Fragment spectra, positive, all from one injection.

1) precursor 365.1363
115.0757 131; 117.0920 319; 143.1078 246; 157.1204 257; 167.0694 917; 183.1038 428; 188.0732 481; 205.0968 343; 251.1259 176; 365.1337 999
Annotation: Tentative composition C20H22NaO5+. Another ion of the same compound would help confirm this. Elutes at 1.4 min.

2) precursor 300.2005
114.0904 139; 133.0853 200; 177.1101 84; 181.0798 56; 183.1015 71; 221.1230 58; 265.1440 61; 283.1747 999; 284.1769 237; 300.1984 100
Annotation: Losses from the precursor: NH3 to 283.1747. Elutes at 1.5 min.

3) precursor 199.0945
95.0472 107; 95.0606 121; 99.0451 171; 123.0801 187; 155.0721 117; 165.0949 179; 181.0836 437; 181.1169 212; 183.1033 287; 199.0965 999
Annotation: Losses from the precursor: H2O to 181.0836. By mass alone: 95.0606 C5H7N2+. Elutes at 1.5 min.

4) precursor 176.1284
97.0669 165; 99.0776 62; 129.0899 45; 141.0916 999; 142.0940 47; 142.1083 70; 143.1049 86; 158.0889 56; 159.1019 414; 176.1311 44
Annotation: C8H18NO3+; most likely C8H14O3 as [M+NH4]+. No structure assigned. A better scan would help confirm this. Confidence 0.81. Elutes at 1.5 min.
Peak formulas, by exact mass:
  129.0899 = C7H13O2+
  141.0916 = C8H13O2+
  159.1019 = C8H15O3+

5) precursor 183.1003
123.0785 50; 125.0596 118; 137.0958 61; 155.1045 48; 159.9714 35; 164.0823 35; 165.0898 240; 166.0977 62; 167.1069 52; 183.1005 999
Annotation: Tentative composition C10H15O3+. Confidence 0.83. Elutes at 1.6 min.
Peak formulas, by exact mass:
  125.0596 = C7H9O2+
  137.0958 = C9H13O+
  164.0823 = C10H12O2+•
  165.0898 = C10H13O2+
  166.0977 = C10H14O2+•
  183.1005 = C10H15O3+ precursor

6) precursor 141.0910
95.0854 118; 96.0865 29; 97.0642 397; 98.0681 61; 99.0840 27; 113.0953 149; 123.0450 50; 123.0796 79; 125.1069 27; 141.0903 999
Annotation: Ion formula C8H13O2+; adduct and structure open. A better scan would help confirm this. Confidence 0.97. Elutes at 1.7 min.
Peak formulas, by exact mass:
  95.0854 = C7H11+
  97.0642 = C6H9O+
  113.0953 = C7H13O+
  123.0796 = C8H11O+
  141.0903 = C8H13O2+ precursor

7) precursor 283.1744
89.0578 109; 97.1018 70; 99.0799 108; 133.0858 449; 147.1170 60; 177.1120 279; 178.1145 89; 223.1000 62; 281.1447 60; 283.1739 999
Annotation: [M+H]+ of C12H26O7; best candidate, uncertain: Hexaethylene glycol, OCCOCCOCCOCCOCCOCCO. Confidence 0.57. Elutes at 1.7 min.
Structure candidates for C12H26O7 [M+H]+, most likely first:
  Hexaethylene glycol, OCCOCCOCCOCCOCCOCCO (0.57)
  none of these (0.43)
Peak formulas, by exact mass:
  97.1018 = C7H13+
  99.0799 = C6H11O+
  133.0858 = C6H13O3+
  147.1170 = C11H15+
  177.1120 = C8H17O4+
  283.1739 = C12H27O7+ precursor

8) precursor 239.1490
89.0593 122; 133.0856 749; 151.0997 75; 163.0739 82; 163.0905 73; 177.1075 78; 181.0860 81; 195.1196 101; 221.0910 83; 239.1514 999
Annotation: By mass alone: 89.0593 C4H9O2+. Tentative formulas, best first: C10H23O6+ (41% of fragment height). Elutes at 1.7 min.

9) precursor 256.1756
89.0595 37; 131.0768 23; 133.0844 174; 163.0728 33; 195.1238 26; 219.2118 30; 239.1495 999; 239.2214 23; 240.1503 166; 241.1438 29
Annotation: Tentative composition C10H26NO6+. Another ion of the same compound would help confirm this. Confidence 0.52. Elutes at 1.7 min.
Peak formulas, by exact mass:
  239.1495 = C10H23O6+

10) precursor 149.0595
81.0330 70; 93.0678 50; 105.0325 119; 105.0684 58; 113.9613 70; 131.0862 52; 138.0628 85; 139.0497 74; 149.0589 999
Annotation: C9H9O2+; most likely C9H8O2 as [M+H]+. No structure assigned. Elutes at 1.7 min.

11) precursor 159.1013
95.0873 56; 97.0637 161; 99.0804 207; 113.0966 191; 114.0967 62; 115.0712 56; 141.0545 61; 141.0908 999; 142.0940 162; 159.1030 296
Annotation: C8H15O3+; most likely C8H14O3 as [M+H]+. No structure assigned. A better scan would help confirm this. Confidence 0.71. Elutes at 1.7 min.
Structure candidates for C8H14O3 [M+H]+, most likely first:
  7-keto-n-caprylic acid, CC(=O)CCCCCC(=O)O (0.10)
  3-hydroxy-4,5,6-trimethyloxan-2-one, CC1OC(=O)C(O)C(C)C1C (0.06)
  5-butyl-3-hydroxyoxolan-2-one, CCCCC1CC(O)C(=O)O1 (0.04)
  none of these (0.80)
Peak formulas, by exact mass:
  97.0637 = C6H9O+
  99.0804 = C6H11O+
  113.0966 = C7H13O+
  141.0908 = C8H13O2+
  159.1030 = C8H15O3+ precursor

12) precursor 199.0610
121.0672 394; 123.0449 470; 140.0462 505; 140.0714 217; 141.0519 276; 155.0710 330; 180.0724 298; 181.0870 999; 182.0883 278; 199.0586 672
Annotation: Tentative composition C9H11O5+. Some main peaks are unassigned, so the spectrum may be mixed. Elutes at 1.8 min.

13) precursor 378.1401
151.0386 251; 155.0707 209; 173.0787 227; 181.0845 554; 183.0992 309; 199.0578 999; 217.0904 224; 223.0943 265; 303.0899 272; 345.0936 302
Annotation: Tentative composition C15H24NO10+. A better scan would help confirm this. Some main peaks are unassigned, so the spectrum may be mixed. Elutes at 1.8 min.

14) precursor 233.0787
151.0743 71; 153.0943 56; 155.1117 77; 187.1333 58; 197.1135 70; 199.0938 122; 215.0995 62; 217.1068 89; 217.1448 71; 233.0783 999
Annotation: Tentative composition C11H14NaO4+. Another ion of the same compound would help confirm this. Elutes at 1.8 min.

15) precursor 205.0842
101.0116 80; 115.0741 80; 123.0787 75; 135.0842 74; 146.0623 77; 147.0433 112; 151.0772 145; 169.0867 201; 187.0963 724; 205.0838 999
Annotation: Tentative composition C10H14NaO3+. A better scan would help confirm this. Elutes at 1.9 min.

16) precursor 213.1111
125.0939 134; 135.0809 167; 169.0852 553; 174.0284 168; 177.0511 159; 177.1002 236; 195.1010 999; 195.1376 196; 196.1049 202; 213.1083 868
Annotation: Losses from the precursor: H2O to 195.1010. By mass alone: 135.0809 C9H11O+. Elutes at 1.9 min.

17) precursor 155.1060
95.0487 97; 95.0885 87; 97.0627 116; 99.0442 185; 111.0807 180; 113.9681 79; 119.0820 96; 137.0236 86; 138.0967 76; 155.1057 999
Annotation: C9H15O2+; most likely C9H14O2 as [M+H]+. No structure assigned. Elutes at 1.9 min.

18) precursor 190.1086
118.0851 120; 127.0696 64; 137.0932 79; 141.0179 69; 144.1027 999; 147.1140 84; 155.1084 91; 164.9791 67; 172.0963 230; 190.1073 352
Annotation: Ion formula C8H16NO4+; adduct and structure open. Class: Carboxylic acids and derivatives. A better scan would help confirm this. Confidence 0.95. Elutes at 1.9 min.
Peak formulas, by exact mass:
  118.0851 = C5H12NO2+
  144.1027 = C7H14NO2+
  172.0963 = C8H14NO3+
  190.1073 = C8H16NO4+ precursor

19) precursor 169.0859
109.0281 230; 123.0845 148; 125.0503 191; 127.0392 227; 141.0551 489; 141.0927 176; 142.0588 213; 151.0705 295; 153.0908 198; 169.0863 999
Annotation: C9H13O3+; most likely C9H12O3 as [M+H]+. No structure assigned. Elutes at 1.9 min.

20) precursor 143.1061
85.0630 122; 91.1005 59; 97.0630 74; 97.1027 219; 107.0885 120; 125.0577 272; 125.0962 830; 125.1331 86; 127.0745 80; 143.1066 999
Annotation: C8H15O2+; most likely C8H14O2 as [M+H]+. No structure assigned. A better scan would help confirm this. Confidence 0.87. Elutes at 1.9 min.
Structure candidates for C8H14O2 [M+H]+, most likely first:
  CCCC1CCCC(=O)O1 (0.28)
  4-butyloxolan-2-one, CCCCC1COC(=O)C1 (0.06)
  3,5-diethyloxolan-2-one, CCC1CC(CC)C(=O)O1 (0.06)
  gamma-Octanolactone, CCCCC1CCC(=O)O1 (0.06)
  none of these (0.54)
Peak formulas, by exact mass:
  125.0962 = C8H13O+
  127.0745 = C7H11O2+
  143.1066 = C8H15O2+ precursor

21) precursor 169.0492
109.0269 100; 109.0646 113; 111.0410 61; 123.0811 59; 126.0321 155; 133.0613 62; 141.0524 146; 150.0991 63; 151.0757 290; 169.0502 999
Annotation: C8H9O4+; most likely C8H8O4 as [M+H]+. No structure assigned. Elutes at 2.0 min.

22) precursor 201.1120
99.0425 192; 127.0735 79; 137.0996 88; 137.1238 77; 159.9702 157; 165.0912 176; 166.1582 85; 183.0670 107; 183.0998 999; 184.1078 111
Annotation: Ion formula C10H17O4+; adduct and structure open. A better scan would help confirm this. Elutes at 2.0 min.

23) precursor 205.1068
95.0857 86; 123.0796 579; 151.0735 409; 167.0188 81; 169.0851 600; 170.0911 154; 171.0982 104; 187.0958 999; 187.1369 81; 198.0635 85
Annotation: C9H17O5+; most likely C9H16O5 as [M+H]+. No structure assigned. A better scan would help confirm this. Confidence 0.75. Elutes at 2.0 min.
Peak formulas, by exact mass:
  95.0857 = C7H11+
  123.0796 = C8H11O+
  169.0851 = C9H13O3+
  187.0958 = C9H15O4+

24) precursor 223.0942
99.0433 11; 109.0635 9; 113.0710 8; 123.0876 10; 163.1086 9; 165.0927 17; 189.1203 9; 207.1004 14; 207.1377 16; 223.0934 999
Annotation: Tentative composition C10H16NaO4+. Elutes at 2.0 min.

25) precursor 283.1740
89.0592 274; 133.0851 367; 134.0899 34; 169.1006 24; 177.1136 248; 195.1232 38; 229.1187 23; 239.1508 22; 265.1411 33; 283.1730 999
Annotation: [M+H]+ of C12H26O7; best candidate, uncertain: Hexaethylene glycol, OCCOCCOCCOCCOCCOCCO. A better scan would help confirm this. Confidence 0.54. Elutes at 2.0 min.
Structure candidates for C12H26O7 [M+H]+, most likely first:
  Hexaethylene glycol, OCCOCCOCCOCCOCCOCCO (0.54)
  CC(OCCOCCO)OC(C)OCCOCCO (0.04)
  none of these (0.42)
Peak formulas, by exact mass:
  89.0592 = C4H9O2+
  133.0851 = C6H13O3+
  195.1232 = C8H19O5+
  283.1730 = C12H27O7+ precursor

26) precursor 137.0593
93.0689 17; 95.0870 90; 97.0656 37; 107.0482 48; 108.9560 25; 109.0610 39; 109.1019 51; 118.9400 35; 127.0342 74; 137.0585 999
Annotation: Tentative composition C8H9O2+. Elutes at 2.0 min.

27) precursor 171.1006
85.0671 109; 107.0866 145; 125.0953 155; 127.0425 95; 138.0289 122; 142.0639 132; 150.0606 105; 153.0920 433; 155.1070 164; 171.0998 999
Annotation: Losses from the precursor: CH2O2 to 125.0953. Tentative formulas, best first: C9H15O3+ (29% of fragment height). Under C9H15O3+: peaks explained: 153.0920 C9H13O2+, 125.0953 C8H13O+, 107.0866 C8H11+. Elutes at 2.1 min.

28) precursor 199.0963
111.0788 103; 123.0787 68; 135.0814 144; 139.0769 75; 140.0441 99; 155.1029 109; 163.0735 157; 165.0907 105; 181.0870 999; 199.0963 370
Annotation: C10H15O4+; most likely C10H14O4 as [M+H]+. No structure assigned. A better scan would help confirm this. Confidence 0.74. Elutes at 2.1 min.
Peak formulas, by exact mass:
  135.0814 = C9H11O+
  181.0870 = C10H13O3+
  199.0963 = C10H15O4+ precursor

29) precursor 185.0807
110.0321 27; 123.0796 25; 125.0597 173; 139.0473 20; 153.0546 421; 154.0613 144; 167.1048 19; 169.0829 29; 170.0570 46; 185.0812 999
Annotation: Likely 3,4,5-Trimethoxyphenol, COc1cc(O)cc(OC)c1OC or a close isomer (C9H12O4, [M+H]+). A better scan would help confirm this. Confidence 0.70. Elutes at 2.2 min.
Structure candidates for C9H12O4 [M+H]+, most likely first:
  3,4,5-Trimethoxyphenol, COc1cc(O)cc(OC)c1OC (0.21)
  2,4,5-trimethoxyphenol, COc1cc(OC)c(OC)cc1O (0.05)
  2,3,5-trimethoxyphenol, COc1cc(O)c(OC)c(OC)c1 (0.04)
  none of these (0.70)
Peak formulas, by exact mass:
  123.0796 = C8H11O+
  125.0597 = C7H9O2+
  153.0546 = C8H9O3+
  154.0613 = C8H10O3+•
  170.0570 = C8H10O4+•
  185.0812 = C9H13O4+ precursor

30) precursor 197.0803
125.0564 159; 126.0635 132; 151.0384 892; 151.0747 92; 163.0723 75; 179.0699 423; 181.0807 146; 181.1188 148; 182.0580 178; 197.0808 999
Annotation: C10H13O4+; most likely C10H12O4 as [M+H]+. No structure assigned. Confidence 0.84. Elutes at 2.3 min.
Peak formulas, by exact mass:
  151.0384 = C8H7O3+
  151.0747 = C9H11O2+
  179.0699 = C10H11O3+
  182.0580 = C9H10O4+•
  197.0808 = C10H13O4+ precursor

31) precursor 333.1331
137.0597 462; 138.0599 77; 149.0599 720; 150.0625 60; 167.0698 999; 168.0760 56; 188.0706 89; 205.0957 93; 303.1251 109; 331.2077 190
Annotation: Ion formula C18H21O6+; adduct and structure open. A better scan would help confirm this. Confidence 0.98. Elutes at 2.3 min.
Peak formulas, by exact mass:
  137.0597 = C8H9O2+
  149.0599 = C9H9O2+
  167.0698 = C9H11O3+

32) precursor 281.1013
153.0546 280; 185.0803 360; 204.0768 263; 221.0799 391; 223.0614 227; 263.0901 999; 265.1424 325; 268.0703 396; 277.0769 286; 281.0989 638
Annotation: Losses from the precursor: H2O to 263.0901, C2H4O2 to 221.0799. Elutes at 2.3 min.

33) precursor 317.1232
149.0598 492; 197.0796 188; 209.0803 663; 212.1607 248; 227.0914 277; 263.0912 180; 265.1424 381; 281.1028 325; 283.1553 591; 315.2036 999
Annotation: Tentative composition C14H21O8+. A better scan would help confirm this. Elutes at 2.4 min.

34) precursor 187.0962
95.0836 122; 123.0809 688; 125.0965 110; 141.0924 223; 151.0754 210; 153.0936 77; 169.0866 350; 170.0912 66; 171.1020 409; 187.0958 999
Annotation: C9H15O4+; most likely C9H14O4 as [M+H]+. No structure assigned. Confidence 0.79. Elutes at 2.4 min.
Peak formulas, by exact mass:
  123.0809 = C8H11O+
  125.0965 = C8H13O+
  151.0754 = C9H11O2+
  169.0866 = C9H13O3+
  187.0958 = C9H15O4+ precursor

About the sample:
Source given for the study: Homo sapiens
Instrument: maXis
Study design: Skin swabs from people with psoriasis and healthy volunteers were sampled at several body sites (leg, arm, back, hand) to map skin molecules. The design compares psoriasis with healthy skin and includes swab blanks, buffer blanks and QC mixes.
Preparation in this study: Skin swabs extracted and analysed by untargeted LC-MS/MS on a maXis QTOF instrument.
Study: Skin psoriasis molecular cartography study - full data - Subject 1-22
Tags: Skin, Psoriasis
MassIVE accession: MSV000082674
